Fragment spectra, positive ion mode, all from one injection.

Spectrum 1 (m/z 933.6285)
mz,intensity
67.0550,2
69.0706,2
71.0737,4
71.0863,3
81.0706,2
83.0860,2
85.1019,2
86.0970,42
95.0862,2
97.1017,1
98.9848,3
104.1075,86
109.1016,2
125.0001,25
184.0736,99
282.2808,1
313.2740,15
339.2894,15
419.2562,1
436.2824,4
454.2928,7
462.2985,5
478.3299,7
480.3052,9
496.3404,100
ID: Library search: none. No confident formula. Low-mass fragments fit 104.1075 C5H14NO+, 86.0970 C5H12N+. Commonly read as 104.1075 (choline), though other structures fit. Retention time: 3.0 min.

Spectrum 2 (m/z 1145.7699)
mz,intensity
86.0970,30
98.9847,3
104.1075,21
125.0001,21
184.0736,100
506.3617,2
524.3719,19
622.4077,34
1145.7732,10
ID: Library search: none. No confident formula. Low-mass fragments fit 104.1075 C5H14NO+, 86.0970 C5H12N+. Commonly read as 104.1075 (choline), though other structures fit. Retention time: 3.1 min.

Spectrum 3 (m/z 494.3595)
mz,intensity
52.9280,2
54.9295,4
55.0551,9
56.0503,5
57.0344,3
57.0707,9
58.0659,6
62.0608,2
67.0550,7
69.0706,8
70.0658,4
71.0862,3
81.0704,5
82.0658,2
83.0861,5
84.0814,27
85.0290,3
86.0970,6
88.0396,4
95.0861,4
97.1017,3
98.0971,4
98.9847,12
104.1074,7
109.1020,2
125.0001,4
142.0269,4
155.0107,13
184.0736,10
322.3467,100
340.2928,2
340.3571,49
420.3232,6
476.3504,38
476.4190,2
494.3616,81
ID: Likely the lipid LPE O-20:1 (C25H52NO6P, [M+H]+). Retention time: 3.2 min.
Assigned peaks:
- 494.3616 = C25H53NO6P+ (precursor)
- 476.3504 = C25H51NO5P+
- 340.3571 = C22H46NO+
- 322.3467 = C22H44N+
- 184.0736 = C5H15NO4P+
- 155.0107 = C3H8O5P+
- 104.1074 = C5H14NO+
- 98.9847 = H4O4P+
- 88.0396 = C3H6NO2+
- 86.0970 = C5H12N+
- 84.0814 = C5H10N+
- 83.0861 = C6H11+
- 81.0704 = C6H9+
- 70.0658 = C4H8N+
- 69.0706 = C5H9+
- 67.0550 = C5H7+
- 58.0659 = C3H8N+
- 57.0707 = C4H9+
- 56.0503 = C3H6N+
- 55.0551 = C4H7+

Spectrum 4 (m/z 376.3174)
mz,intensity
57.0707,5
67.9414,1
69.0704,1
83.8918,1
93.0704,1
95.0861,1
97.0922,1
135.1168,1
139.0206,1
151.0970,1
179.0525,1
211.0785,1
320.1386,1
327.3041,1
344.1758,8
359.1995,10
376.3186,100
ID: Best ion formula, uncertain: C22H43NNaO2+. Another ion of the same compound would help confirm this. Retention time: 3.3 min.

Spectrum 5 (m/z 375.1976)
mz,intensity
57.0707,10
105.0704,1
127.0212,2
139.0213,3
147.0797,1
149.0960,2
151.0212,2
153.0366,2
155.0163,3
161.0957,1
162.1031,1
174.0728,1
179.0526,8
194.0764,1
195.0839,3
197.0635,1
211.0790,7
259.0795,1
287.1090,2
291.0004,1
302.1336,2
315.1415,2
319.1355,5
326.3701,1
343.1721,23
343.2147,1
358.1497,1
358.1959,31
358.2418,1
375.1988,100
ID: Reads as iron adduct ion (FeC18H38NOCl+). Retention time: 3.3 min.

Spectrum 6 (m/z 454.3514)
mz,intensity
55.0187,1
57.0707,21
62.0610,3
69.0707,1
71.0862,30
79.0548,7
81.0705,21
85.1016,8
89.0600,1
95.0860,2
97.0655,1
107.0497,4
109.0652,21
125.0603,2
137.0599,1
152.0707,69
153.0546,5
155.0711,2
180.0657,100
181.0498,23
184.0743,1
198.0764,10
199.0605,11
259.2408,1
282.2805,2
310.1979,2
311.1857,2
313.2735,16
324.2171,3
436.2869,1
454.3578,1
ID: Best ion formula, uncertain: C26H48NO5+. Retention time: 3.4 min.
Assigned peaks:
- 454.3578 = C26H48NO5+ (precursor)
- 313.2735 = C19H37O3+
- 199.0605 = C9H11O5+
- 198.0764 = C9H12NO4+
- 181.0498 = C9H9O4+
- 180.0657 = C9H10NO3+
- 153.0546 = C8H9O3+
- 152.0707 = C8H10NO2+
- 109.0652 = C7H9O+
- 85.1016 = C6H13+
- 81.0705 = C6H9+
- 79.0548 = C6H7+
- 71.0862 = C5H11+
- 57.0707 = C4H9+

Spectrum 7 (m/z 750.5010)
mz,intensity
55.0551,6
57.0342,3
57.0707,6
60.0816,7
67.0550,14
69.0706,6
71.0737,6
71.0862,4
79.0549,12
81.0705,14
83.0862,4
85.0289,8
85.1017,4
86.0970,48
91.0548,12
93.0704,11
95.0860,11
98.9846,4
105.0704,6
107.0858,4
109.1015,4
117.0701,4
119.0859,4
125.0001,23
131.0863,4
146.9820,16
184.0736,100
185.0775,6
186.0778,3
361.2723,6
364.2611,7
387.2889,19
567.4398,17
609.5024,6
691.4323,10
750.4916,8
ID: Best ion formula, uncertain: C42H73NO8P+. Retention time: 3.7 min.
Assigned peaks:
- 609.5024 = C37H70O4P+
- 567.4398 = C30H64O7P+
- 364.2611 = C18H39NO4P+
- 184.0736 = C5H15NO4P+
- 125.0001 = C2H6O4P+
- 117.0701 = C9H9+
- 107.0858 = C8H11+
- 105.0704 = C8H9+
- 95.0860 = C7H11+
- 93.0704 = C7H9+
- 91.0548 = C7H7+
- 86.0970 = C5H12N+
- 85.0289 = C4H5O2+
- 81.0705 = C6H9+
- 79.0549 = C6H7+
- 71.0862 = C5H11+
- 69.0706 = C5H9+
- 67.0550 = C5H7+
- 60.0816 = C3H10N+
- 57.0707 = C4H9+
- 55.0551 = C4H7+

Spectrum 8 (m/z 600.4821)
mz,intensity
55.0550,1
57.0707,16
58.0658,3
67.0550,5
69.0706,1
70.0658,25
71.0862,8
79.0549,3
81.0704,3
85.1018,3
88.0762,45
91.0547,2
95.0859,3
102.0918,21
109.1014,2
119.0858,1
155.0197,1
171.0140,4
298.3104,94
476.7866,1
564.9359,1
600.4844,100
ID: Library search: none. Tentative formulas, best first: C34H66NO7+ (score 0.85, explains 94%). Under C34H66NO7+: fragments: 298.3104 C19H40NO+, 102.0918 C5H12NO+, 88.0762 C4H10NO+, 71.0862 C5H11+, 70.0658 C4H8N+, 67.0550 C5H7+, 57.0707 C4H9+. Retention time: 3.8 min.

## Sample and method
Organism: Mus musculus
Acquired on: Q Exactive Plus
This injection: latitude and longitude as deposited: 35.19 N, 97.44 W; treatment: uninfected control; health: healthy; material: lung tissue; method: C8 reverse phase, positive polarity, ddMS2, Q Exactive Plus; extract: methanol-water then dichloromethane-methanol
Title: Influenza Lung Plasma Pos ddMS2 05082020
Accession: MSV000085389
